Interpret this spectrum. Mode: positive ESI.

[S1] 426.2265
- HIGH (over 30%): 119.085 [C9H11+], 292.156 [C16H22NO4+], 426.228 [precursor]
- MID (10 to 30%): 133.065 [C9H9O+], 158.081 [C7H12NO3+], 177.091 [C11H13O2+]
- LOW (up to 10%): 88.113, 128.074, 140.068, 184.115, 202.123 [C13H16NO+], 204.135, 216.148, 229.216, 232.131, 246.149 [C15H20NO2+], 276.158, 409.356
-> Ion formula probably C25H32NO5+. RT = 81 s

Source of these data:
Organism or sample type: Homo sapiens
Strain: HuH-7_Lok
Medium: delipidated serum DMEM
Time: 24 hours
Material: cells
Dose: 200 uM
Method: positive mode QTOF
Genotype: scrambled control
Treatment: BSA-oleic acid
Title: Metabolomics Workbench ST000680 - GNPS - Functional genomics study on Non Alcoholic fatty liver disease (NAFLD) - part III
